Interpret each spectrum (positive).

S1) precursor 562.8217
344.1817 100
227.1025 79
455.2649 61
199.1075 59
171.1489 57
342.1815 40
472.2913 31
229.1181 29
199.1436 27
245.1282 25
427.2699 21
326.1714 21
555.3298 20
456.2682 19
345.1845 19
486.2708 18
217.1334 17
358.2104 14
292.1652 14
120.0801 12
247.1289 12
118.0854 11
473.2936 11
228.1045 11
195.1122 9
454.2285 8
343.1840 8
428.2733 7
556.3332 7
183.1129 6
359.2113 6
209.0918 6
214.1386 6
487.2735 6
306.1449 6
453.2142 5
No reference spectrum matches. Formula: undetermined. Small ions: 171.1489 C9H19N2O+, 120.0801 C8H10N+, 118.0854 C5H12NO2+. Retention 300 s.

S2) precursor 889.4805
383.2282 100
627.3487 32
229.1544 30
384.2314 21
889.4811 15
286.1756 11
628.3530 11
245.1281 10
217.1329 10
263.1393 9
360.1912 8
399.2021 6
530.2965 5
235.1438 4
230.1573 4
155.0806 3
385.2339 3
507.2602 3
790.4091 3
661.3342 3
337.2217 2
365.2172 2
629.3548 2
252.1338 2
[M+H]+ of C46H64N8O10; a weak lead is CCC(C)C(NC(=O)C1CCCN1C(=O)CNC(=O)C1CCCN1C(=O)C(Cc1ccccc1)NC(=O)C1CCCN1C(=O)C(Cc1ccc(O)cc1)NC(=O)C(N)C(C)C)C(=O)O or something close to it. (p = 0.51). Retention 303 s.
Candidates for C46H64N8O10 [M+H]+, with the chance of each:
  CCC(C)C(NC(=O)C1CCCN1C(=O)CNC(=O)C1CCCN1C(=O)C(Cc1ccccc1)NC(=O)C1CCCN1C(=O)C(Cc1ccc(O)cc1)NC(=O)C(N)C(C)C)C(=O)O 0.38
  not listed 0.62
Annotated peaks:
  889.4811: precursor
  245.1281: C14H17N2O2+
  235.1438: C13H19N2O2+
  229.1544: C11H21N2O3+
  217.1329: C13H17N2O+

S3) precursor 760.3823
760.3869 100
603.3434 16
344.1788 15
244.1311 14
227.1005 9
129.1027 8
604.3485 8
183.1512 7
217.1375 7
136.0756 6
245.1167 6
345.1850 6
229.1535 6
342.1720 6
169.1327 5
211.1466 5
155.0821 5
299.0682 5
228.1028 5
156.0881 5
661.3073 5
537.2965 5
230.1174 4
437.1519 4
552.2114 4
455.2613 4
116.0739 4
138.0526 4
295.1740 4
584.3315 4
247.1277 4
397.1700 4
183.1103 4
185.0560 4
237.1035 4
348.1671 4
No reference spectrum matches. Formula: undetermined. Small ions: 169.1327 C9H17N2O+, 136.0756 C8H10NO+. Retention 338 s.

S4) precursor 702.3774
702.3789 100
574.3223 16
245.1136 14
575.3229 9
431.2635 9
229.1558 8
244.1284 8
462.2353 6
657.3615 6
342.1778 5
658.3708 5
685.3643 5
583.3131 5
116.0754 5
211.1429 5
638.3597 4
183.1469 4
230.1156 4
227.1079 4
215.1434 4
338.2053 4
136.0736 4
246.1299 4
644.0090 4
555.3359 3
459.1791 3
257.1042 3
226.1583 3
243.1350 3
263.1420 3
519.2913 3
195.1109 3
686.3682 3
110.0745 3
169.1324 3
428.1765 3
C32H53N7NaO9+; most likely C32H53N7O9 as [M+Na]+. No structure assigned. This ion alone may not settle the call. (p = 0.77). Retention 344 s.
Annotated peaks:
  702.3789: precursor
  638.3597: C31H49N7NaO6+ loss of CH2O2 + H2O
  462.2353: C25H33N3NaO4+
  459.1791: C15H28N6NaO9+
  342.1778: C17H25N3NaO3+
  257.1042: C16H14N2Na+
  230.1156: C14H16NO2+
  229.1558: C14H22NaO+
  226.1583: C16H20N+
  211.1429: C11H19N2O2+
  195.1109: C8H13N5O+•
  169.1324: C9H17N2O+

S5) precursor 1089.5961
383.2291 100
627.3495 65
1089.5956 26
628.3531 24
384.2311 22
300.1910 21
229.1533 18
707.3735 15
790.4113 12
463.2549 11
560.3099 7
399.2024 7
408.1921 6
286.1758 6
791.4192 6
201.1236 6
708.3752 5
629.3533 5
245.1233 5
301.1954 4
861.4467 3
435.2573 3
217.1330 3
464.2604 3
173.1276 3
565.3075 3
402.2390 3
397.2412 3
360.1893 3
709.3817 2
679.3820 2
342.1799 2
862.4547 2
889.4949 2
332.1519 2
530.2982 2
[M+H]+ of C55H80N10O13; a weak lead is CCC(C)C(NC(=O)C1CCCN1C(=O)CNC(=O)C1CCCN1C(=O)C(Cc1ccccc1)NC(=O)C1CCCN1C(=O)C(Cc1ccc(O)cc1)NC(=O)C(NC(=O)C(CC(C)C)NC(=O)C(N)CO)C(C)C)C(=O)O or something close to it. (p = 0.50). Retention 314 s.
Candidates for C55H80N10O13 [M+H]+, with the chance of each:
  CCC(C)C(NC(=O)C1CCCN1C(=O)CNC(=O)C1CCCN1C(=O)C(Cc1ccccc1)NC(=O)C1CCCN1C(=O)C(Cc1ccc(O)cc1)NC(=O)C(NC(=O)C(CC(C)C)NC(=O)C(N)CO)C(C)C)C(=O)O 0.50
  not listed 0.50
Annotated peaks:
  1089.5956: precursor
  383.2291: C19H27N8O+
  245.1233: C9H17N4O4+
  229.1533: C11H21N2O3+

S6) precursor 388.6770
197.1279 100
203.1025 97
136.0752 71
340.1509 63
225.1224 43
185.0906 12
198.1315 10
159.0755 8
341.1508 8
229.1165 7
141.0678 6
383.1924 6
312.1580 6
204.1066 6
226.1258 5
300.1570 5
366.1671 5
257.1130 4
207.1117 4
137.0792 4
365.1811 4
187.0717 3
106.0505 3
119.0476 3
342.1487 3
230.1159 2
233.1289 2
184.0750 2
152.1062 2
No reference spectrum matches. Formula: undetermined. Small ions: 159.0755 C6H11N2O3+, 136.0752 C8H10NO+. Retention 349 s.

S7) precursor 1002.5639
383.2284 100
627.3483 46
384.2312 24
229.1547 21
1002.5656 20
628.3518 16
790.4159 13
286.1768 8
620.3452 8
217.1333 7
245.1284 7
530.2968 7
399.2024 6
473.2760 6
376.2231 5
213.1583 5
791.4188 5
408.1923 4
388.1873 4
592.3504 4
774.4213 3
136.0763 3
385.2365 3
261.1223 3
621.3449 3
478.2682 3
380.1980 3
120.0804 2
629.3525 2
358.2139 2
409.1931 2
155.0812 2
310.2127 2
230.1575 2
C52H76N9O11+; most likely C52H75N9O11 as [M+H]+. No structure assigned. (p = 0.88). Retention 311 s.
Annotated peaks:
  1002.5656: precursor
  286.1768: C14H20N7+
  245.1284: C14H17N2O2+
  229.1547: C11H21N2O3+
  217.1333: C13H17N2O+
  213.1583: C11H21N2O2+

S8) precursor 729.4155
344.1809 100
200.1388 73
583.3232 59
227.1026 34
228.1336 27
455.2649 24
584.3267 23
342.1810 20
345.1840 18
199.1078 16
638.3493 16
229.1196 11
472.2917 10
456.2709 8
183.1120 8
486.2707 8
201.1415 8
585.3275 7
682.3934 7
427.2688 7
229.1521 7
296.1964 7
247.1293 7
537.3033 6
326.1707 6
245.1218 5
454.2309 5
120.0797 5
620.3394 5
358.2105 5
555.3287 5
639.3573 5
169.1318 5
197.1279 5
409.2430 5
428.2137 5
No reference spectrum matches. Formula: undetermined. Neutral losses: C3H9NO2 to 638.3493. Small ions: 120.0797 C8H10N+. Retention 323 s.

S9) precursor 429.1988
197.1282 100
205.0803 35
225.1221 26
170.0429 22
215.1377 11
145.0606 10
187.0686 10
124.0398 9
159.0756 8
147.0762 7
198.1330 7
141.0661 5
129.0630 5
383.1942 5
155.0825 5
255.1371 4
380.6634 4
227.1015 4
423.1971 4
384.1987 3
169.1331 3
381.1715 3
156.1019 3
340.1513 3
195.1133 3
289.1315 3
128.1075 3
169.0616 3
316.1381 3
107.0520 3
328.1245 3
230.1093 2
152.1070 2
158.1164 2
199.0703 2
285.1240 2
Ion formula probably C18H29N4O8+. (p = 0.54). Retention 332 s.
Annotated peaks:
  225.1221: C11H17N2O3+
  215.1377: C10H19N2O3+
  205.0803: C7H13N2O5+
  197.1282: C10H17N2O2+
  170.0429: C5H6N4O3+•
  159.0756: C6H11N2O3+
  147.0762: C5H11N2O3+
  145.0606: C5H9N2O3+
  141.0661: C6H9N2O2+

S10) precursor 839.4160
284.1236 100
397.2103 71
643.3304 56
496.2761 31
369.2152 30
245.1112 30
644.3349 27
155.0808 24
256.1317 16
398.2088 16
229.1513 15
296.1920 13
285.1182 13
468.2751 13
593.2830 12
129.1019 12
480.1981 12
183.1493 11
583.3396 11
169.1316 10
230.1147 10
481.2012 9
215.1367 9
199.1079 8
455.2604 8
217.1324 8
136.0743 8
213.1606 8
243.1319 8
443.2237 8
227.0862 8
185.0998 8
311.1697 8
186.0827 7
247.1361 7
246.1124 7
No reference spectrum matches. Formula: undetermined. Small ions: 155.0808 C7H11N2O2+, 129.1019 C6H13N2O+. Retention 339 s.

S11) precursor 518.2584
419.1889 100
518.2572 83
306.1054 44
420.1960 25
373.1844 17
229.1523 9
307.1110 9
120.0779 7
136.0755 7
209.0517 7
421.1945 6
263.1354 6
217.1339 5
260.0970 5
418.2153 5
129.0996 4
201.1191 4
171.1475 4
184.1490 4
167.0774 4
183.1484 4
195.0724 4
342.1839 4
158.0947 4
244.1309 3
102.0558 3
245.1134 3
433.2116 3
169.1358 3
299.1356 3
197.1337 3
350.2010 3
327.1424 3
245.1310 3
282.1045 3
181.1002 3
C23H37N5NaO7+; most likely C23H37N5O7 as [M+Na]+. No structure assigned. (p = 0.79). Retention 308 s.
Candidates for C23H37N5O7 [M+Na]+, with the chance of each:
  CC(C)CC(NC(=O)C1CCCN1C(=O)CNC(=O)C1CCC(=O)N1)C(=O)NC(C(=O)O)C(C)C (in silico) 0.06
  CCC(C)C(NC(=O)C1CCCN1C(=O)CNC(=O)C1CCC(=O)N1)C(=O)NC(C(=O)O)C(C)C (in silico) 0.06
  not listed 0.88
Annotated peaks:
  518.2572: precursor
  306.1054: C12H17N3NaO5+
  263.1354: C12H20N2NaO3+
  260.0970: C8H14N5O5+
  201.1191: C7H18N2NaO3+
  171.1475: C9H19N2O+
  136.0755: C8H10NO+
  120.0779: C6H11NNa+

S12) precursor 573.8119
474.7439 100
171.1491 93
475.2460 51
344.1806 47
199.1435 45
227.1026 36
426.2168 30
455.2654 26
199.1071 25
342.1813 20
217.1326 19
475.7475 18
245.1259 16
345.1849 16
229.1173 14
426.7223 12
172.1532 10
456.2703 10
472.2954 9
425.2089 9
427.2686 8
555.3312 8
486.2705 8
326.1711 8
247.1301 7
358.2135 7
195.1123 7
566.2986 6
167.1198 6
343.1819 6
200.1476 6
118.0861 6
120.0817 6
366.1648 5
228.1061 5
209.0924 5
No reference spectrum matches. Formula: undetermined. Small ions: 171.1491 C9H19N2O+, 118.0861 C5H12NO2+. Retention 301 s.

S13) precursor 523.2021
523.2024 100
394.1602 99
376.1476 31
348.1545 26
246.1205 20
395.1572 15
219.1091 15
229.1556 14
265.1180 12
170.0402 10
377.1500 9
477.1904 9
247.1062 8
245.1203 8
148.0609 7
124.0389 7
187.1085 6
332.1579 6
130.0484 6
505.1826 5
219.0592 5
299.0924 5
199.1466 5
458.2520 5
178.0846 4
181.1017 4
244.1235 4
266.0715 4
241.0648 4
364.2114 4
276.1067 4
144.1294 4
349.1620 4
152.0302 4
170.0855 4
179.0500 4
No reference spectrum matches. Formula: undetermined. Neutral losses: C5H7NO3 to 394.1602. Small ions: 148.0609 C6H6N5+, 124.0389 C6H6NO2+. Retention 332 s.

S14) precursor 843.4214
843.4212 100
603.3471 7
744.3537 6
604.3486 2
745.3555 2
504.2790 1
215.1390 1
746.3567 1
C38H60N8NaO12+; most likely C38H60N8O12 as [M+Na]+. No structure assigned. This ion alone may not settle the call. (p = 0.87). Retention 329 s.

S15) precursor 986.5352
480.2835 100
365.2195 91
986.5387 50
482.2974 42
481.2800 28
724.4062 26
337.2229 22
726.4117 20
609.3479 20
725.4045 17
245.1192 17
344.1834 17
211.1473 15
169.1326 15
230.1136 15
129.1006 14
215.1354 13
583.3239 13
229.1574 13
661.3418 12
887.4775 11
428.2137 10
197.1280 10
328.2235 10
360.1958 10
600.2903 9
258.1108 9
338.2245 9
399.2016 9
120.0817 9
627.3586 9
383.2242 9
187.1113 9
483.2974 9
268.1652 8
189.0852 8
C51H72N9O11+; most likely C51H71N9O11 as [M+H]+. No structure assigned. (p = 0.76). Retention 310 s.
Annotated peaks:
  986.5387: precursor
  344.1834: C20H26NO4+
  337.2229: C17H29N4O3+
  328.2235: C17H26N7+
  268.1652: C13H22N3O3+
  258.1108: C15H16NO3+
  230.1136: C10H12N7+
  229.1574: C16H21O+
  211.1473: C16H19+
  197.1280: C10H17N2O2+
  187.1113: C13H15O+
  169.1326: C9H17N2O+

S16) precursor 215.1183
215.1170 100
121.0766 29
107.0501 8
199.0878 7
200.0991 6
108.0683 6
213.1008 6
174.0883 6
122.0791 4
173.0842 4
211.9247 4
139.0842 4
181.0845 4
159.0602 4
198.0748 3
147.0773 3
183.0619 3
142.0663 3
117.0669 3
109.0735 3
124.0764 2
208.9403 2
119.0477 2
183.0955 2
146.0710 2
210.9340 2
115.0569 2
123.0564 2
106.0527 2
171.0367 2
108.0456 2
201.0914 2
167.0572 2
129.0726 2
Ion formula probably C13H15N2O+. This scan alone may not settle the call. Retention 345 s.

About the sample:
Mass spectrometer: maXis
Study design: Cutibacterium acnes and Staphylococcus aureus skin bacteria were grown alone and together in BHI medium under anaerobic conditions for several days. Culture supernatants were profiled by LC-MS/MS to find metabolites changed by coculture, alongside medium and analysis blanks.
Time: day 6
Run type: medium control
Extract: methanol-water (4:1)
Medium: BHI broth, anaerobic
Study: C.acnes and S.aureus BHI coculture
